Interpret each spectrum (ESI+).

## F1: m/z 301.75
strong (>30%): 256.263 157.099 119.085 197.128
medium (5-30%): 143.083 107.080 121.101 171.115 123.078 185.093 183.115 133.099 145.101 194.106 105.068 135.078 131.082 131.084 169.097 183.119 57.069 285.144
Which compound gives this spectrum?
Formula: undetermined. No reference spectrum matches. tR 1402 s.

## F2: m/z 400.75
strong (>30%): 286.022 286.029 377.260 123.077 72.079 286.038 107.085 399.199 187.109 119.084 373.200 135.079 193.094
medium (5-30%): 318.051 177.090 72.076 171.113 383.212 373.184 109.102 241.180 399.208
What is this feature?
Small ions: 171.113 C8H15N2O2+. Formula: undetermined. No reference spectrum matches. tR 1402 s.

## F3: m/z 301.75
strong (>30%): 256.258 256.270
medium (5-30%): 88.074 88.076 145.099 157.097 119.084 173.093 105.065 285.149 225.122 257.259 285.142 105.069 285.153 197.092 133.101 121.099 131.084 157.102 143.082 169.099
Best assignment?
Formula: undetermined. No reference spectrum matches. tR 1400 s.

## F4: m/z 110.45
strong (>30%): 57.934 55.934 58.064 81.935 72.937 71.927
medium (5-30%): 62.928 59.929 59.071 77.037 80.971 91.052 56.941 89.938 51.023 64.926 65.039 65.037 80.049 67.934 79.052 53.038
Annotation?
Formula: undetermined. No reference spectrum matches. tR 1401 s.

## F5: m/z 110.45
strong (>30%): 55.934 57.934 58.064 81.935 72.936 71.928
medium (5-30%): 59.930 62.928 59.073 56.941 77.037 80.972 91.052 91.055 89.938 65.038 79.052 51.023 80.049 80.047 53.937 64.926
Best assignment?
Formula: undetermined. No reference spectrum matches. tR 1401 s.

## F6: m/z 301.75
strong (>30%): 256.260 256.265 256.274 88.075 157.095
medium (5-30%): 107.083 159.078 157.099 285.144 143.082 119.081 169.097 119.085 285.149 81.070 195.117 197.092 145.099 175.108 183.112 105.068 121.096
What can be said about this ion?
Small ions: 81.070 C6H9+. Formula: undetermined. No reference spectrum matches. tR 1401 s.

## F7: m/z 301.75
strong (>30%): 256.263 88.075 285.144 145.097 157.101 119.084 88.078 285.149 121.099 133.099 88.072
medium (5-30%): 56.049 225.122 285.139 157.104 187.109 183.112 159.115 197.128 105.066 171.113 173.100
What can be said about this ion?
Small ions: 56.049 C3H6N+. Formula: undetermined. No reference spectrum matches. tR 1400 s.

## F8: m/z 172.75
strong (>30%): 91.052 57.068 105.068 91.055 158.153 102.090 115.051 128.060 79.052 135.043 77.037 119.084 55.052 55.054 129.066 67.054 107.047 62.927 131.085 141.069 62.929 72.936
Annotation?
Formula: undetermined. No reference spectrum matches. tR 1401 s.

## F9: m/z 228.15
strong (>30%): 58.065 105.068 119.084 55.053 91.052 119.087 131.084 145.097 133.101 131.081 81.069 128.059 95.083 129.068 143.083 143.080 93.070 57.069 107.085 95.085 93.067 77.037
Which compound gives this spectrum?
Small ions: 95.085 C7H11+, 93.070 C7H9+, 58.065 C3H8N+. Formula: undetermined. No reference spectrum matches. tR 1400 s.

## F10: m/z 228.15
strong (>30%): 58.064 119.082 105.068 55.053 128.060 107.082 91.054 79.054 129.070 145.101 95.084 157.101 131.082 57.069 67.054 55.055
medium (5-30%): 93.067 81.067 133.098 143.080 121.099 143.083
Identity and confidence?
Small ions: 129.070 C10H9+, 107.082 C3H11N2O2+. Formula: undetermined. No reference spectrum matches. tR 1399 s.

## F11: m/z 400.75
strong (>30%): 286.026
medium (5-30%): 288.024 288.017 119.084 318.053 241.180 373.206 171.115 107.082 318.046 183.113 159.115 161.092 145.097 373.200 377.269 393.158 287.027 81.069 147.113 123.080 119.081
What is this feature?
Small ions: 161.092 C6H13N2O3+, 147.113 C6H15N2O2+, 107.082 C3H11N2O2+. Formula: undetermined. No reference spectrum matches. tR 1401 s.

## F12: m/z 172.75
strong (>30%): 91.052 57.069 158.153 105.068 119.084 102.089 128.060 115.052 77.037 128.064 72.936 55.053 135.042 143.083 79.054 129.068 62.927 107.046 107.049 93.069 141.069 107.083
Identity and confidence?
Formula: undetermined. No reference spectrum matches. tR 1401 s.

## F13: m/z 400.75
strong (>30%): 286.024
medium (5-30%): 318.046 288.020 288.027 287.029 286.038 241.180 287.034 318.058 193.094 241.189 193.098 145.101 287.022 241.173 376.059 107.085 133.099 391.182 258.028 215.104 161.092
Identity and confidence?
Small ions: 161.092 C6H13N2O3+. Formula: undetermined. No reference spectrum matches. tR 1400 s.

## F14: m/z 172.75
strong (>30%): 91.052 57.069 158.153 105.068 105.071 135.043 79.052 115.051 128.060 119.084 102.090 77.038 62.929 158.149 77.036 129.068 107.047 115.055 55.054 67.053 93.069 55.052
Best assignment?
Formula: undetermined. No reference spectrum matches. tR 1402 s.

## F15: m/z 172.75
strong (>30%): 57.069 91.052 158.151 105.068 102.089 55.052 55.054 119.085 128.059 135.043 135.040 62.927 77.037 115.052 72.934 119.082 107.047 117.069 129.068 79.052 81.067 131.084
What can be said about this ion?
Formula: undetermined. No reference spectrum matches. tR 1400 s.

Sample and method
Source given for the study: Water
Preparation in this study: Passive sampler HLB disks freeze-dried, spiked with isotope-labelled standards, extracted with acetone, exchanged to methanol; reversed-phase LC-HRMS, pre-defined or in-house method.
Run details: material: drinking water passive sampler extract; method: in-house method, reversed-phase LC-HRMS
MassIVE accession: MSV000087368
